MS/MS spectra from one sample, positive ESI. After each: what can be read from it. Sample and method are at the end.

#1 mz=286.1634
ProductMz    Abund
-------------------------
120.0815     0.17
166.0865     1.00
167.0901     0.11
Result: Best ion formula, uncertain: C14H24NO5+. Confidence 0.54. Eluted at 47 s.
Annotated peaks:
  166.0865: C9H12NO2+
  120.0815: C8H10N+

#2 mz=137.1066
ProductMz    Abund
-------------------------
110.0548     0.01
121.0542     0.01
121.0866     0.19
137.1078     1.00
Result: Best ion formula, uncertain: C8H13N2+. Eluted at 50 s.

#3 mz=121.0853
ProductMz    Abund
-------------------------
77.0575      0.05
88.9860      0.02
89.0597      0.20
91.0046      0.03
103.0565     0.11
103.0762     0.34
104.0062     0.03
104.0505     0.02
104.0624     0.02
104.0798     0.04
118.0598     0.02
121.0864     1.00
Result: Best ion formula, uncertain: C5H13O3+. The call may need more than this one scan. Confidence 0.75. Eluted at 50 s.
Candidates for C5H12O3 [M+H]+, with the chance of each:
  2-(2-Methoxyethoxy)ethanol, COCCOCCO: 0.48
  other: 0.52
Annotated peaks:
  121.0864: C5H13O3+ precursor
  103.0762: C5H11O2+
  89.0597: C4H9O2+

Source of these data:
Species: Staphylococcus aureus
Mass spectrometer: maXis
Study design: Mice with atopic dermatitis model samples grouped G1 to G4 were analysed by LC-MS, alongside cultures of Staphylococcus aureus SA113 extracted with different solvents. Blanks and a standard mix were run for quality control.
Preparation in this study: Mouse samples and SA113 culture extracts (EtOAc/CHCl3 or MeOH) analysed by LC-MS on a maXis qTOF instrument.
Strain: SA113
Extract: ethyl acetate/chloroform
Data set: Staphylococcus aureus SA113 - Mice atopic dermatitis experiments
